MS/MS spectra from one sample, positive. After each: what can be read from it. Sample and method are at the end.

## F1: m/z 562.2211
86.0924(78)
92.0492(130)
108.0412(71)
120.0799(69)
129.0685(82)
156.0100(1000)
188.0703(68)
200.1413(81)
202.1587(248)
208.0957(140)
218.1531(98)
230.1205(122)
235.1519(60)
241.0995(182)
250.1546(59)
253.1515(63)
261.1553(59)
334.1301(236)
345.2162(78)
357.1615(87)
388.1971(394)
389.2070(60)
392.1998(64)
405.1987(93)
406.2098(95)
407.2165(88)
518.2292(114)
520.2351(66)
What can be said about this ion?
Mass differences fit CO2 to 518.2292. Fragments with one fitting formula: 129.0685 C10H9+, 120.0799 C8H10N+, 92.0492 C6H6N+. No formula scored well. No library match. RT 4.2 min.

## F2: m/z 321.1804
83.0845(144) = C6H11+
108.0793(763) = C7H10N+
109.0824(97)
122.0935(44)
124.0728(55)
126.0901(331) = C7H12NO+ (C10H13NO3 lost)
134.0962(91) = C9H12N+ (C8H13NO4 lost)
136.0746(689) = C8H10NO+ (C9H15NO3 lost)
137.0778(76)
148.0763(101)
149.0708(49) = C8H9N2O+ (C9H16O3 lost)
150.0903(1000) = C9H12NO+ (C8H13NO3 lost)
151.0941(116)
166.0856(72) = C9H12NO2+ (C8H13NO2 lost)
168.1012(810) = C9H14NO2+ (C8H11NO2 lost)
178.0839(344) = C10H12NO2+ (C7H13NO2 lost)
179.0844(45)
194.0813(66)
196.0945(202) = C10H14NO3+ (C7H11NO lost)
197.0983(49)
233.1625(195) = C14H21N2O+ (C3H4O3 lost)
261.1582(78) = C15H21N2O2+ (C2H4O2 lost)
275.1747(87) = C16H23N2O2+ (CH2O2 lost)
What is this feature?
Tentative composition C17H25N2O4+. Another ion of the same compound would help confirm this. Confidence 0.63. RT 3.9 min.

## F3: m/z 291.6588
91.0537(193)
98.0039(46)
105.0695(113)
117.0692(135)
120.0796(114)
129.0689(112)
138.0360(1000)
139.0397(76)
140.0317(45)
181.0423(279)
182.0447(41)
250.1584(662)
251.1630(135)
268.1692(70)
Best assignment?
Fragments with one fitting formula: 91.0537 C7H7+. Often a marker: 91.0537 (benzyl or tropylium); isomers are possible. No formula scored well. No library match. RT 4.1 min.

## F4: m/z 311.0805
92.0485(209) = C6H6N+
108.0432(452) = C6H6NO+
127.0483(58) = C5H7N2O2+ (C7H8N2O2S lost)
154.0598(123) = C6H8N3O2+ (C6H7NO2S lost)
155.0674(82)
156.0104(358) = C6H6NO2S+ (C6H9N3O2 lost)
156.0760(1000) = C6H10N3O2+ (C6H5NO2S lost)
157.0786(76)
173.0569(92)
218.0210(97) = C6H8N3O4S+ (C6H7N lost)
230.0795(44)
245.1023(95) = C12H13N4O2+ (H2O2S lost)
311.0794(166) = C12H15N4O4S+ (precursor)
Best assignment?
Likely Sulfadimethoxine, COc1cc(NS(=O)(=O)c2ccc(N)cc2)nc(OC)n1 (C12H14N4O4S, [M+H]+). Likely class: Benzene and substituted derivatives. Confidence 0.79. RT 3.8 min.
Candidates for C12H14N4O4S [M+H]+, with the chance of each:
  0.79 Sulfadimethoxine, COc1cc(NS(=O)(=O)c2ccc(N)cc2)nc(OC)n1
  0.09 sulphamoprine, COc1cc(OC)nc(NS(=O)(=O)c2ccc(N)cc2)n1
  0.05 Sulfadoxine, COc1ncnc(NS(=O)(=O)c2ccc(N)cc2)c1OC
  0.07 other

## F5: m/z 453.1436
84.0815(60)
110.0696(45) = C5H8N3+
120.0794(42) = C8H10N+
153.0676(44) = C6H14ClO2+
156.0106(47)
156.0781(86)
167.1164(260) = C9H15N2O+
171.0681(48) = C8H12ClN2+
178.0783(95)
180.0795(302) = C13H10N+
181.0812(52)
190.0635(226) = C14H8N+
191.0739(73)
192.0671(94)
200.1398(51)
205.0740(50) = C14H9N2+
206.0843(133) = C13H15Cl+•
206.1168(47) = C12H16NO2+
207.0910(1000)
208.0935(173)
235.0965(158)
276.1804(143)
277.1878(55)
450.2921(73)
451.2953(42)
Identity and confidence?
Likely formula C22H21ClN6O3 ([M+H]+, ion C22H22ClN6O3+). A better scan would help confirm this. Confidence 0.86. RT 4.2 min.

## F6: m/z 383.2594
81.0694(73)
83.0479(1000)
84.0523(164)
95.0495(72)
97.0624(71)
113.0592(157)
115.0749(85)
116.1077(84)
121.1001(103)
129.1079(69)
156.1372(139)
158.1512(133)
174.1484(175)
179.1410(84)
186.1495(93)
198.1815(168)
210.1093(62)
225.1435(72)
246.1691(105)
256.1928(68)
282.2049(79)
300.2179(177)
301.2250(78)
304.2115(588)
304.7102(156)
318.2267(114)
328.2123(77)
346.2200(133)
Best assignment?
Fragments with one fitting formula: 174.1484 C9H20NO2+, 121.1001 C9H13+, 115.0749 C6H11O2+, 113.0592 C6H9O2+, 95.0495 C6H7O+, 81.0694 C6H9+. No formula scored well. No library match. RT 3.8 min.

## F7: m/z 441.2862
180.0799(84) = C13H10N+
192.0791(112) = C14H10N+
206.0835(62)
207.0909(1000) = C14H11N2+
208.0938(158)
235.0970(78) = C14H11N4+
250.1587(151) = C18H20N+ (C7H17N3O3 lost)
268.1692(52) = C18H22NO+ (C7H15N3O2 lost)
Identity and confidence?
Likely formula C25H36N4O3 ([M+H]+, ion C25H37N4O3+). Likely class: Carboxylic acids and derivatives. A better scan would help confirm this. Confidence 0.82. RT 3.9 min.
Candidates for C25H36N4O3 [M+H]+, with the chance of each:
  0.14 CNC(=O)NC(C(=O)NC(Cc1ccccc1)CC(O)C(N)Cc1ccccc1)C(C)C (in silico)
  0.86 other

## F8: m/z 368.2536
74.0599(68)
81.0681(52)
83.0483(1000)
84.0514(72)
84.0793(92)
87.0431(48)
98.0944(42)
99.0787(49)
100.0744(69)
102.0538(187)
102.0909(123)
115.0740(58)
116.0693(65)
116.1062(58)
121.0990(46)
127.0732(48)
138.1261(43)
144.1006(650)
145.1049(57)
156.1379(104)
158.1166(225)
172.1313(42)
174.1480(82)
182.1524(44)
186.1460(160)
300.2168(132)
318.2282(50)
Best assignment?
Fragments with one fitting formula: 174.1480 C9H20NO2+, 158.1166 C8H16NO2+, 156.1379 C9H18NO+, 116.0693 C5H10NO2+, 102.0909 C5H12NO+, 102.0538 C4H8NO2+, 84.0793 C5H10N+, 74.0599 C3H8NO+. Ranked ion formulas (unconfirmed): C19H34N3O4+ (84% of fragment height). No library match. RT 3.5 min.

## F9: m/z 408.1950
96.0469(51)
108.0419(197)
120.0798(222) = C8H10N+
124.0390(417) = C6H6NO2+
129.0708(76)
146.0953(59) = C10H12N+
156.0130(46)
158.0954(49) = C11H12N+
164.1044(97)
168.0975(79) = C4H14N3O4+
171.1175(48)
172.0050(1000) = C6H6NO3S+
173.0108(53)
174.0012(72)
180.0963(76) = C5H14N3O4+
200.1456(48) = C11H22NS+
202.1575(189) = C14H20N+
210.1119(55) = C11H16NO3+ (C9H14N2OS lost)
220.1698(88)
223.1081(45) = C8H19N2O3S+ (C12H11NO lost)
237.1990(67)
257.0917(158) = C14H13N2O3+ (C6H17NOS lost)
344.1735(53)
408.1955(69) = C20H30N3O4S+ (precursor)
Which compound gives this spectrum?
[M+H]+ of C20H29N3O4S; a weak lead is CC(C)CN(CC(O)C(N)Cc1ccccc1)S(=O)(=O)c1ccc(N)c(O)c1 or something close to it. Confidence 0.51. RT 4.1 min.
Candidates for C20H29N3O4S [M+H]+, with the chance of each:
  0.35 CC(C)CN(CC(O)C(N)Cc1ccccc1)S(=O)(=O)c1ccc(N)c(O)c1
  0.11 CC(C)CN(CC(O)C(N)Cc1ccccc1)S(=O)(=O)c1ccc(O)c(N)c1
  0.04 CC(C)CN(CC(O)C(N)Cc1ccccc1)S(=O)(=O)c1ccc(NO)cc1
  0.50 other

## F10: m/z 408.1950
84.0797(201) = C5H10N+
92.0486(56) = C6H6N+
108.0433(152) = C6H6NO+
108.0797(48) = C7H10N+
120.0797(150) = C8H10N+
125.1062(1000) = C7H13N2+
126.1092(88)
129.0690(76) = C10H9+
134.0950(48) = C9H12N+
140.0154(138) = C6H6NOS+
146.0955(208) = C10H12N+
150.0899(54) = C9H12NO+
156.0102(811) = C6H6NO2S+
157.0130(67)
174.1269(100) = C12H16N+
176.1420(105) = C12H18N+
199.1347(40)
217.1448(82)
218.1509(41) = C14H20NO+ (C6H10N2O3S lost)
234.1717(185) = C14H22N2O+•
235.1757(45)
239.0835(51) = C11H15N2O2S+ (C9H15NO2 lost)
251.1747(42) = C14H23N2O2+ (C6H7NO2S lost)
390.1837(280) = C20H28N3O3S+ (H2O lost)
391.1868(59)
408.1942(41) = C20H30N3O4S+ (precursor)
Best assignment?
Tentatively CC(C)(O)CN(CC(O)C(N)Cc1ccccc1)S(=O)(=O)c1ccc(N)cc1 (C20H29N3O4S, [M+H]+). Likely class: Benzene and substituted derivatives. Confidence 0.54. RT 3.5 min.
Candidates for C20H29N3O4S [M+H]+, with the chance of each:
  0.54 CC(C)(O)CN(CC(O)C(N)Cc1ccccc1)S(=O)(=O)c1ccc(N)cc1
  0.46 other

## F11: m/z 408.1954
84.0803(203) = C5H10N+
92.0504(71)
108.0451(234)
110.0693(56)
120.0790(213) = C8H10N+
125.1051(56)
130.1067(122)
143.1147(68)
144.1006(56) = C7H14NO2+
146.0947(121) = C10H12N+
156.0107(1000) = C6H6NO2S+
157.0139(65)
176.1043(87)
199.0529(124)
205.0845(63) = C12H13O3+
217.1450(208) = C14H19NO+•
218.1529(164) = C14H20NO+ (C6H10N2O3S lost)
234.1722(54)
236.1670(80)
257.0958(248)
264.0924(186)
282.0961(129)
300.1155(85)
408.1978(375)
Best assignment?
Likely formula C20H29N3O4S ([M+H]+, ion C20H30N3O4S+). Confidence 0.78. RT 3.4 min.
Candidates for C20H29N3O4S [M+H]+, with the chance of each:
  0.23 CC(C)(O)CN(CC(O)C(N)Cc1ccccc1)S(=O)(=O)c1ccc(N)cc1
  0.08 CC(CO)CN(CC(O)C(N)Cc1ccccc1)S(=O)(=O)c1ccc(N)cc1 (in silico)
  0.69 other

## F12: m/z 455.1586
122.0705(51) = C6H8N3+
123.0774(126) = C6H9N3+•
169.0510(78) = C8H10ClN2+
180.0779(47) = C7H15ClNO2+
194.0751(43)
196.0735(99) = C13H10NO+
205.0737(45) = C14H9N2+
206.0622(52)
206.0833(60)
207.0908(285)
208.0733(181) = C14H10NO+
222.0757(125) = C12H8N5+
223.0861(1000)
224.0897(189)
235.0972(49)
251.0924(106)
274.0954(61)
355.1558(96)
362.0935(49)
368.1056(73)
369.1087(44) = C19H18ClN4O2+ (C3H6N2O lost)
376.1198(107)
391.1321(83)
Identity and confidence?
Tentative composition C22H24ClN6O3+. Confidence 0.69. RT 3.8 min.

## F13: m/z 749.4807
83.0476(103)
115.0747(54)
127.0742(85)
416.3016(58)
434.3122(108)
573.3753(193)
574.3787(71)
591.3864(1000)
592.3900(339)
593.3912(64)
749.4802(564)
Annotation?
Ranked ion formulas (unconfirmed): C41H70N2O8P+ (98% of fragment height). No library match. RT 4.1 min.

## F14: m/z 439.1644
180.0799(90) = C13H10N+
192.0790(101) = C14H10N+
206.0828(60)
207.0909(1000)
208.0941(161)
235.0966(79)
Annotation?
[M+H]+ of C22H23ClN6O2; a weak lead is CC(O)CCc1nc(Cl)c(CO)n1Cc1ccc(-c2ccccc2-c2nn[nH]n2)cc1 or something close to it. Confidence 0.52. RT 3.9 min.
Candidates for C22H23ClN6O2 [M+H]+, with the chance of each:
  0.41 CC(O)CCc1nc(Cl)c(CO)n1Cc1ccc(-c2ccccc2-c2nn[nH]n2)cc1
  0.06 CCCC(O)c1nc(Cl)c(CO)n1Cc1ccc(-c2ccccc2-c2nn[nH]n2)cc1
  0.53 other

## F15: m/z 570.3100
161.0953(84) = C11H13O+
161.1319(225) = C12H17+
165.0901(76) = C10H13O2+
255.2102(333) = C19H27+
273.2205(83) = C19H29O+
353.1776(501) = C19H29O4S+
354.1808(96)
365.2822(108)
383.2925(69)
394.3099(298)
395.3144(109)
412.3215(1000)
413.3237(364)
430.3321(392)
431.3343(118)
454.3318(119) = C26H48NO3S+ (C3O5 lost)
463.2510(330) = C25H37NO7+•
464.2568(75)
472.3427(206)
473.3456(67)
490.3533(82)
492.2769(225) = C27H42NO5S+ (C2H6O3 lost)
493.2773(67)
510.2873(902) = C27H44NO6S+ (C2H4O2 lost)
511.2904(311)
512.2909(84)
552.2965(122) = C29H46NO7S+ (H2O lost)
570.3093(690) = C29H48NO8S+ (precursor)
What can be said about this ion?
Likely formula C29H47NO8S ([M+H]+, ion C29H48NO8S+). Confidence 0.90. RT 4.2 min.

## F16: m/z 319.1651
106.0649(88) = C7H8N+
124.0741(79) = C7H10NO+ (C10H13NO3 lost)
132.0786(56)
134.0581(184) = C8H8NO+ (C9H15NO3 lost)
135.0683(89)
136.0740(43)
148.0743(1000) = C9H10NO+ (C8H13NO3 lost)
149.0785(159)
166.0856(818) = C9H12NO2+ (C8H11NO2 lost)
167.0845(65) = C13H11+ (C4H12N2O4 lost)
176.0694(230) = C10H10NO2+ (C7H13NO2 lost)
194.0799(427) = C10H12NO3+ (C7H11NO lost)
195.0850(47)
258.1101(65) = C15H16NO3+ (C2H7NO lost)
259.1420(55) = C15H19N2O2+ (C2H4O2 lost)
273.1589(48) = C16H21N2O2+ (CH2O2 lost)
What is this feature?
Likely formula C17H22N2O4 ([M+H]+, ion C17H23N2O4+). Confidence 0.87. RT 3.8 min.

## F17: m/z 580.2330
84.0800(295) = C5H10N+
108.0425(101) = C6H6NO+
113.0583(198) = C6H9O2+
120.0785(94)
129.0540(152) = C6H9O3+
140.0155(201) = C6H6NOS+
147.0632(136) = C6H11O4+
156.0101(870) = C6H6NO2S+
167.1161(203) = C9H15N2O+
172.0058(96) = C6H6NO3S+
200.1429(99) = C14H18N+
207.0915(355)
241.1000(97)
243.1491(121) = C12H23N2OS+
250.1564(137)
259.1435(301) = C15H19N2O2+
260.1504(321) = C15H20N2O2+•
261.1582(139) = C15H21N2O2+
273.0924(114)
277.1536(156) = C15H21N2O3+
388.2009(120)
405.2004(124)
406.2087(1000) = C24H28N3O3+ (C3H10O6S lost)
407.2130(331)
416.1632(375)
417.1659(123)
423.2104(206)
424.1891(395)
Annotation?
Tentative composition C27H38N3O9S+. Confidence 0.55. RT 4.2 min.
Candidates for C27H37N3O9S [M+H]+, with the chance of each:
  0.15 CC(C)(O)CN(CC(O)C(Cc1ccccc1)NC(=O)OC1COC2OCC(O)C12)S(=O)(=O)c1ccc(N)cc1 (in silico)
  0.85 other

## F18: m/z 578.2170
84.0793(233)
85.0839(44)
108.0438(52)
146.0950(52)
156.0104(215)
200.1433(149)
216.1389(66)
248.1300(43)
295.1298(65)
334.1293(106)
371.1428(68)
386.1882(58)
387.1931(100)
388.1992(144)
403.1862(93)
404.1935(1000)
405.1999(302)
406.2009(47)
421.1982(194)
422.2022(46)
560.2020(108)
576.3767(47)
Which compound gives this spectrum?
Mass differences fit H2O to 560.2020. Fragments with one fitting formula: 146.0950 C10H12N+, 108.0438 C6H6NO+, 84.0793 C5H10N+. Often a marker: 84.0793 (lysine or pipecolate immonium); isomers are possible. No formula scored well. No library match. RT 4.0 min.

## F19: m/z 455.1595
169.0523(79) = C8H10ClN2+
196.0753(114) = C13H10NO+
205.0752(42)
206.0809(41) = C11H12NO3+
207.0910(353)
208.0760(172)
222.0776(74) = C11H13ClN3+
223.0857(1000)
224.0889(220)
235.0960(83) = C14H11N4+
251.0910(126)
274.0976(57) = C16H17ClNO+ (C6H7N5O2 lost)
338.1265(55)
355.1562(86)
362.0910(42)
376.1214(58)
391.1306(104)
What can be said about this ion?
Tentative composition C22H24ClN6O3+. Confidence 0.64. RT 3.8 min.

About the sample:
Species: Homo sapiens
Instrument: maXis
Preparation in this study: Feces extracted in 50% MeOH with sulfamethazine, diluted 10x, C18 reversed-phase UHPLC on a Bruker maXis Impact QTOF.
Method: C18 RP-UHPLC, Bruker maXis Impact
Extract: 50% methanol
Treatment: no buffer
Material: feces
Clinical group: HIV infection with opioid and methamphetamine addiction
Study: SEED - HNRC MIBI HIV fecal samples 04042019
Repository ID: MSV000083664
